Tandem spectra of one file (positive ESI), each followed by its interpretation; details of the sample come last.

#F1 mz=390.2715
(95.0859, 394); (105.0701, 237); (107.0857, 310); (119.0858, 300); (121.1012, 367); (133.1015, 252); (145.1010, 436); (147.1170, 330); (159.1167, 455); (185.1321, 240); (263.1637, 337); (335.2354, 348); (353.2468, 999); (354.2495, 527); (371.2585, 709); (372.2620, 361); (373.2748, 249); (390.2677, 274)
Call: The ion is C24H37O4+. Class: Steroids and steroid derivatives. The selected precursor is its M+1 isotope peak. Observed at 4.0 min.

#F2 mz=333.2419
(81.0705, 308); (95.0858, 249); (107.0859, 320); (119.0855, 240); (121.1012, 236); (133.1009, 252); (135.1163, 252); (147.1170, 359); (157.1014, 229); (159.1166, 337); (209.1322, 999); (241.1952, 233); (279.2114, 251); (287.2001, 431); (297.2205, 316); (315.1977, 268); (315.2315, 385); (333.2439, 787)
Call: Ion C21H33O3+, likely [M+H]+ of C21H32O3; structure open. Observed at 4.1 min.
Fragment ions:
81.0705 C6H9+
95.0858 C7H11+
107.0859 C8H11+
119.0855 C9H11+
121.1012 C9H13+
133.1009 C10H13+
135.1163 C10H15+
147.1170 C11H15+
157.1014 C12H13+
159.1166 C12H15+
241.1952 C18H25+ loss of C3H8O3
279.2114 C21H27+ loss of 3 H2O
287.2001 C19H27O2+ loss of C2H6O
297.2205 C21H29O+ loss of 2 H2O
315.2315 C21H31O2+ loss of H2O
333.2439 C21H33O3+ (precursor)
Structure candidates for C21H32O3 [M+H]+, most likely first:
21-Hydroxypregnenolone, CC12CCC(O)CC1=CCC1C2CCC2(C)C(C(=O)CO)CCC12, p=6%
7alpha-hydroxypregnenolone, CC(=O)C1CCC2C3C(O)C=C4CC(O)CCC4(C)C3CCC12C, p=5%
C#CC1(O)CCC2C3CCC4CC(O)C(O)CC4(C)C3CCC21C, p=4%
other, p=85%

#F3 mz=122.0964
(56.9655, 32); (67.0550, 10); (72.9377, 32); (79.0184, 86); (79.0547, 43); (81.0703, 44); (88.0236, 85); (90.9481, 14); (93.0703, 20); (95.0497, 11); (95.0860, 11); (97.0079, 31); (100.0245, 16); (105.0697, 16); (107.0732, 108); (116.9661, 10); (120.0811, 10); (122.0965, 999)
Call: The ion is C8H12N+. Observed at 4.1 min.

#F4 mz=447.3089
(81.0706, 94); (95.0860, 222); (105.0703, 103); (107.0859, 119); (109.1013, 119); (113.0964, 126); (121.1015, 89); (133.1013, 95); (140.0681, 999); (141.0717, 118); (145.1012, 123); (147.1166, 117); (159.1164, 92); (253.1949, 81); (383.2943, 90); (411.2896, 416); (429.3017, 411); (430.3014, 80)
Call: The ion is C27H43O5+. Observed at 4.1 min.
Fragment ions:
81.0706 C6H9+
95.0860 C7H11+
105.0703 C8H9+
107.0859 C8H11+
109.1013 C8H13+
113.0964 C7H13O+
121.1015 C9H13+
133.1013 C10H13+
145.1012 C11H13+
147.1166 C11H15+
159.1164 C12H15+
253.1949 C19H25+
383.2943 C26H39O2+ loss of CH2O2 + H2O
411.2896 C27H39O3+ loss of 2 H2O
429.3017 C27H41O4+ loss of H2O

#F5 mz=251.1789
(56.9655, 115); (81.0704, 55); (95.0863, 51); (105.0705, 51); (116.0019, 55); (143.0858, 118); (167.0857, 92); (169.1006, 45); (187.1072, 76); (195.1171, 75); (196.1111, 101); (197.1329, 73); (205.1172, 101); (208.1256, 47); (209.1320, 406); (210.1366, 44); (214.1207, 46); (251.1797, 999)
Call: Ion formula probably C19H23+. Observed at 4.1 min.
Fragment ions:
81.0704 C6H9+
95.0863 C7H11+
105.0705 C8H9+
143.0858 C11H11+
167.0857 C13H11+ loss of C6H12
169.1006 C13H13+ loss of C6H10
195.1171 C15H15+ loss of C4H8
197.1329 C15H17+ loss of C4H6
208.1256 C16H16+•
209.1320 C16H17+ loss of C3H6
251.1797 C19H23+ (precursor)

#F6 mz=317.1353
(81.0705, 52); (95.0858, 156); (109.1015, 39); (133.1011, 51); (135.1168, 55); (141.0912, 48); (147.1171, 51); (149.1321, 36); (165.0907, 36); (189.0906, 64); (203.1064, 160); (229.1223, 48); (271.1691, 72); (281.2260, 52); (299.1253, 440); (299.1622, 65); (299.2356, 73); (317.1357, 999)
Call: Ion C16H22NaO5+, likely [M+Na]+ of C16H22O5; structure open. Observed at 4.1 min.
Fragment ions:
81.0705 C6H9+
95.0858 C7H11+
109.1015 C8H13+
133.1011 C10H13+
135.1168 C10H15+
141.0912 C8H13O2+
147.1171 C11H15+
149.1321 C11H17+
165.0907 C10H13O2+
189.0906 C12H13O2+
203.1064 C13H15O2+
229.1223 C15H17O2+ loss of CH5NaO3
299.1253 C16H20NaO4+ loss of H2O
317.1357 C16H22NaO5+ (precursor)

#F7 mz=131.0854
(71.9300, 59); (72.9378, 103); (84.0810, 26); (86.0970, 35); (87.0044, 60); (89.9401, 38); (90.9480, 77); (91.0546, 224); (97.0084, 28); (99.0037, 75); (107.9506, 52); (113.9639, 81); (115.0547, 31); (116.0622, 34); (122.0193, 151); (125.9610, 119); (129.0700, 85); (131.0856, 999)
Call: By mass alone: 129.0700 C10H9+, 115.0547 C9H7+, 91.0546 C7H7+. Often a marker: 91.0546 (benzyl or tropylium); isomers are possible. No formula scored well. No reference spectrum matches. Observed at 4.2 min.

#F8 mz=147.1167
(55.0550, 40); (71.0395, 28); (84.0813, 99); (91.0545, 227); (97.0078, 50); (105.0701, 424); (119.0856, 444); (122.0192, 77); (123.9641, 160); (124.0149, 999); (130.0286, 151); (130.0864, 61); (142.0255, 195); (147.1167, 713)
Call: The ion is C11H15+. This scan alone may not settle the call. Observed at 4.2 min.

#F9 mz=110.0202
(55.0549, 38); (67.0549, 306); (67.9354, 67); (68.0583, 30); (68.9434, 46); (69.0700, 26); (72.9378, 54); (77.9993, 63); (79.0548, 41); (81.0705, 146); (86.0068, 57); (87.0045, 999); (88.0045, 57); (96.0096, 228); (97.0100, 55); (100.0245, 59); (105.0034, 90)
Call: Probably not a sample metabolite as such: magnesium adduct ion, MgC2H4N3O+. This scan alone may not settle the call. Observed at 4.2 min.

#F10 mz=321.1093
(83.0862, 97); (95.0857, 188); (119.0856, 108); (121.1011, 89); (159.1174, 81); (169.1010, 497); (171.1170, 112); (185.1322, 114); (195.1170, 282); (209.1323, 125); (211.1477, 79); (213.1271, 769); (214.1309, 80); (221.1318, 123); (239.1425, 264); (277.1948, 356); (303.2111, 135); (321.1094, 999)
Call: Likely Enterolactone, O=C1OCC(Cc2cccc(O)c2)C1Cc1cccc(O)c1 (C18H18O4, [M+Na]+). Another ion of the same compound would help confirm this. Observed at 4.2 min.
Fragment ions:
83.0862 C6H11+
95.0857 C7H11+
119.0856 C9H11+
121.1011 C9H13+
159.1174 C12H15+
169.1010 C13H13+
171.1170 C13H15+
185.1322 C14H17+
195.1170 C15H15+
209.1323 C16H17+
213.1271 C15H17O+
321.1094 C18H18NaO4+ (precursor)

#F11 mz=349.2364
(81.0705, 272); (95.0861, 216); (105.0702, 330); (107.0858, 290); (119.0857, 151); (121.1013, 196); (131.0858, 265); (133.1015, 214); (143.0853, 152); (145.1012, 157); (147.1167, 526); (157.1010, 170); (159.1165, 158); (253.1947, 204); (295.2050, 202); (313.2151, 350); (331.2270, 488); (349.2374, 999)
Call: Tentatively Alfadolone, CC12CC(=O)C3C(CCC4CC(O)CCC43C)C1CCC2C(=O)CO or a related isomer (C21H32O4, [M+H]+). Observed at 4.3 min.
Fragment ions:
81.0705 C6H9+
95.0861 C7H11+
105.0702 C8H9+
107.0858 C8H11+
119.0857 C9H11+
121.1013 C9H13+
131.0858 C10H11+
133.1015 C10H13+
143.0853 C11H11+
145.1012 C11H13+
147.1167 C11H15+
157.1010 C12H13+
159.1165 C12H15+
253.1947 C19H25+ loss of C2H8O4
295.2050 C21H27O+ loss of 3 H2O
313.2151 C21H29O2+ loss of 2 H2O
331.2270 C21H31O3+ loss of H2O
349.2374 C21H33O4+ (precursor)
Structure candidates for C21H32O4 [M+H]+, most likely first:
Alfadolone, CC12CC(=O)C3C(CCC4CC(O)CCC43C)C1CCC2C(=O)CO, p=23%
CC(=O)C1(O)CCC2C3CCC4CC(O)CCC4(C)C3C(=O)CC21C, p=20%
CC(=O)C1CCC2C3CCC4CC(O)C(O)CC4(C)C3C(=O)CC12C, p=7%
other, p=50%

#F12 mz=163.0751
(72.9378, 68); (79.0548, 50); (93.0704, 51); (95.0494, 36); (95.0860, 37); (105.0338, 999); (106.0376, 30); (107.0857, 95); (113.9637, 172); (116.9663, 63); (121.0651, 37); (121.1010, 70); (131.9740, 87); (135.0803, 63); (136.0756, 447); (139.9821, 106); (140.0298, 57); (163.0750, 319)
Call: Ion C10H11O2+, likely [M+H]+ of C10H10O2; structure open. Observed at 4.3 min.
Fragment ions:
79.0548 C6H7+ loss of C4H4O2
93.0704 C7H9+ loss of C3H2O2
105.0338 C7H5O+ loss of C3H6O
107.0857 C8H11+ loss of C2O2
135.0803 C9H11O+ loss of CO
163.0750 C10H11O2+ (precursor)
Structure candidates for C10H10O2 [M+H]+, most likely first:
Allyl benzoate, C=CCOC(=O)c1ccccc1, p=32%
3-methyl-2,4-benzodioxepine, CC1OC=c2ccccc2=CO1, p=17%
Benzoylacetone, CC(=O)CC(=O)c1ccccc1, p=15%
other, p=36%

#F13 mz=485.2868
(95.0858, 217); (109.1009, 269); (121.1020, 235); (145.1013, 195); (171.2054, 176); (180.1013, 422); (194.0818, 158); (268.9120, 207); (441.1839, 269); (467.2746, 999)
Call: By mass alone: 145.1013 C11H13+, 121.1020 C9H13+, 109.1009 C8H13+, 95.0858 C7H11+. Formula candidates: C24H41N2O8+ 0.43. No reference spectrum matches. Observed at 4.3 min.

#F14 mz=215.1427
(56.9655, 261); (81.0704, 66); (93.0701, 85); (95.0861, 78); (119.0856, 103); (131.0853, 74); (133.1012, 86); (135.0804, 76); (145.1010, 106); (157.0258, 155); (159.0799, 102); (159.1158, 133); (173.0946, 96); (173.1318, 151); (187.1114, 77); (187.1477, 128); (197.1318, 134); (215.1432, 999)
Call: The ion is C15H19O+. Observed at 4.3 min.
Fragment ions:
81.0704 C6H9+
93.0701 C7H9+
95.0861 C7H11+
119.0856 C9H11+ loss of C6H8O
131.0853 C10H11+ loss of C5H8O
133.1012 C10H13+ loss of C5H6O
135.0804 C9H11O+ loss of C6H8
145.1010 C11H13+ loss of C4H6O
159.0799 C11H11O+ loss of C4H8
173.1318 C13H17+ loss of C2H2O
187.1114 C13H15O+ loss of C2H4
187.1477 C14H19+ loss of CO
197.1318 C15H17+ loss of H2O
215.1432 C15H19O+ (precursor)
Structure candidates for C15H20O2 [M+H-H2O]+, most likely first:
C=C1C(=O)OC2CC3(C)CCCC(=C)C3CC12, p=26%
Frullanolide, C=C1C(=O)OC2C3=C(C)CCCC3(C)CCC12, p=5%
other, p=69%

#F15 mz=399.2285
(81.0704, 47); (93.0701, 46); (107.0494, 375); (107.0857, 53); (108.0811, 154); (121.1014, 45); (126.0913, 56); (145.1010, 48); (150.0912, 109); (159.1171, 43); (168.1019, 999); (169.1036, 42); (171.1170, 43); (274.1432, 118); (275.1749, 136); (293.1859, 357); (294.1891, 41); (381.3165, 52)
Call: Ion C23H31N2O4+, likely [M+H]+ of C23H30N2O4; structure open. Observed at 4.3 min.
Fragment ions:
81.0704 C6H9+
93.0701 C7H9+
107.0494 C7H7O+
107.0857 C8H11+
108.0811 C7H10N+
121.1014 C9H13+
126.0913 C7H12NO+
145.1010 C11H13+
150.0912 C9H12NO+
159.1171 C12H15+
168.1019 C9H14NO2+
171.1170 C13H15+
274.1432 C16H20NO3+
275.1749 C16H23N2O2+
293.1859 C16H25N2O3+

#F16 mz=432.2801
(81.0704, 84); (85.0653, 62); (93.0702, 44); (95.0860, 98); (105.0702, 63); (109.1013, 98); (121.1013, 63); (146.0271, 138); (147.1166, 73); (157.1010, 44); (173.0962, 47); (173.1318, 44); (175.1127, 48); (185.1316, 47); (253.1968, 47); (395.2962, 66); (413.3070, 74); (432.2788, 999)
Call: Ion formula probably C24H40NaO5+. The selected precursor is its M+1 isotope peak. Observed at 4.4 min.

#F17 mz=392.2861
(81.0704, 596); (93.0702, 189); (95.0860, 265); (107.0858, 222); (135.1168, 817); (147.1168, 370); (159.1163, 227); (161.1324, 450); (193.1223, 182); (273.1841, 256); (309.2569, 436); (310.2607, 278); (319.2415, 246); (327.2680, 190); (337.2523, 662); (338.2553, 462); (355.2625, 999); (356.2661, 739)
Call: Likely 12-Ketolithocholic acid, CC(CCC(=O)O)C1CCC2C3CCC4CC(O)CCC4(C)C3CC(=O)C12C or a close isomer (C24H38O4, [M+H]+). Class: Steroids and steroid derivatives. The selected precursor is its M+1 isotope peak. Observed at 4.4 min.

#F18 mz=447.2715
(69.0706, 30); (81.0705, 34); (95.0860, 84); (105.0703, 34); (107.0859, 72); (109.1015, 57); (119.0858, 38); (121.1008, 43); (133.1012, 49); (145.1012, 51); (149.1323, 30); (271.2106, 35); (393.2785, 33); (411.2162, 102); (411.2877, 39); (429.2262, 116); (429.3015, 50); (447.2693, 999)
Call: Ion C24H40NaO6+, likely [M+Na]+ of C24H40O6; structure open. Class: Steroids and steroid derivatives. This scan alone may not settle the call. Observed at 4.4 min.
Fragment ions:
69.0706 C5H9+
81.0705 C6H9+
95.0860 C7H11+
105.0703 C8H9+
107.0859 C8H11+
109.1015 C8H13+
119.0858 C9H11+
121.1008 C9H13+
133.1012 C10H13+
145.1012 C11H13+
149.1323 C11H17+
447.2693 C24H40NaO6+ (precursor)

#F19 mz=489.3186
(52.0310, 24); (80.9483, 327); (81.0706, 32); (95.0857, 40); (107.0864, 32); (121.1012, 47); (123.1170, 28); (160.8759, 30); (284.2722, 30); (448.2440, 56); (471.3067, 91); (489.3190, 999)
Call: Ion C27H46NaO6+, likely [M+Na]+ of C27H46O6; structure open. Observed at 4.4 min.

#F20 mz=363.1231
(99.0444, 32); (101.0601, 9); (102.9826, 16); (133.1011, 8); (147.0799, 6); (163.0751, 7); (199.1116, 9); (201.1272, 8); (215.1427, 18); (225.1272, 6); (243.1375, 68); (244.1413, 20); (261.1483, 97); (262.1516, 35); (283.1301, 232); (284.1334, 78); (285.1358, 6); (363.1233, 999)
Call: Ion C17H24NaO5S+, likely [M+Na]+ of C17H24O5S; structure open. Another ion of the same compound would help confirm this. Observed at 4.4 min.
Fragment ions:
99.0444 C5H7O2+
101.0601 C5H9O2+
102.9826 CH4NaO2S+
199.1116 C14H15O+
215.1427 C15H19O+
243.1375 C16H19O2+
261.1483 C16H21O3+
283.1301 C16H20NaO3+ loss of CH4O2S
363.1233 C17H24NaO5S+ (precursor)

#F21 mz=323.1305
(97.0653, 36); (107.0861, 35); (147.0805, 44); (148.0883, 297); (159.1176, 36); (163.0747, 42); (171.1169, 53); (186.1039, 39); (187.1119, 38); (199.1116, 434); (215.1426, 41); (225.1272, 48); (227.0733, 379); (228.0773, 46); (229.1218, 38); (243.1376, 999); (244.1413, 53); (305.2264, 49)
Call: Formula candidates: C17H23O4S+ 0.71. If C17H23O4S+: fragments: 243.1376 C16H19O2+, 227.0733 C11H15O3S+, 225.1272 C16H17O+, 215.1426 C15H19O+, 199.1116 C14H15O+, 171.1169 C13H15+, 163.0747 C10H11O2+, 147.0805 C10H11O+. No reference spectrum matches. Observed at 4.4 min.

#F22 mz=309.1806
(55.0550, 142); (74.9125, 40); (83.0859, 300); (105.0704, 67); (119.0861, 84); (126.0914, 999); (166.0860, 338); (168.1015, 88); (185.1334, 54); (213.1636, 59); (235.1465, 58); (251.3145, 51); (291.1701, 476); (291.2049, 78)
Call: Ion formula probably C19H26NaO2+. Another ion of the same compound would help confirm this. Observed at 4.4 min.

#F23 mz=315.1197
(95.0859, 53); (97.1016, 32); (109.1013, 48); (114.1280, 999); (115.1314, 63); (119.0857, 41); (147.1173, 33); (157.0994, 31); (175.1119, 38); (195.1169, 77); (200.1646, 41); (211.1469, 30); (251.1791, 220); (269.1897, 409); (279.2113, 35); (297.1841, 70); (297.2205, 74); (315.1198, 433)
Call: Ion formula probably C16H20NaO5+. Another ion of the same compound would help confirm this. Some main peaks are unassigned, so the spectrum may be mixed. Observed at 4.4 min.

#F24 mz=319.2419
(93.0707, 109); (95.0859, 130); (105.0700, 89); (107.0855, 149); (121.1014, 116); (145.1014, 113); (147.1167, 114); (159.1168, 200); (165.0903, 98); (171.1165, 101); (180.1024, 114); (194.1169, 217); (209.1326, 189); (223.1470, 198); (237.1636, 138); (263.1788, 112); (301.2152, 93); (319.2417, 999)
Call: Ion formula probably C24H31+. This scan alone may not settle the call. Observed at 4.5 min.
Fragment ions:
93.0707 C7H9+
95.0859 C7H11+
105.0700 C8H9+
107.0855 C8H11+
121.1014 C9H13+
145.1014 C11H13+
147.1167 C11H15+
159.1168 C12H15+
171.1165 C13H15+
209.1326 C16H17+
237.1636 C18H21+ loss of C6H10
263.1788 C20H23+ loss of C4H8
319.2417 C24H31+ (precursor)

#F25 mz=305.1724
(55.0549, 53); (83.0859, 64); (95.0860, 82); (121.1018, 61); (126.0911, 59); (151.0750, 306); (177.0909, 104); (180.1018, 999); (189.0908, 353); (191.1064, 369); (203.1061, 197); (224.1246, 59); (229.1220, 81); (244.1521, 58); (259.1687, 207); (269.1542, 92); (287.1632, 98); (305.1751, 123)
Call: Ion formula probably C18H25O4+. Observed at 4.5 min.
Fragment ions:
55.0549 C4H7+
83.0859 C6H11+
95.0860 C7H11+
121.1018 C9H13+
151.0750 C9H11O2+
177.0909 C11H13O2+
189.0908 C12H13O2+
191.1064 C12H15O2+
203.1061 C13H15O2+
229.1220 C15H17O2+ loss of C3H8O2
259.1687 C17H23O2+ loss of CH2O2
269.1542 C18H21O2+ loss of 2 H2O
287.1632 C18H23O3+ loss of H2O
305.1751 C18H25O4+ (precursor)

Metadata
Species: Rattus norvegicus
Mass spectrometer: Q Exactive
Extract: methanol-water methanol-water (1:1)
Method: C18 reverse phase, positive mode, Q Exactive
Material: feces
Latitude and longitude as deposited: 42.06 N, 87.67 W
Strain: Sprague Dawley
Sleep: sleep deprivation
Time: time point 3
Treatment: control diet
Dataset: ONR Primary - Stool and Plasma
Repository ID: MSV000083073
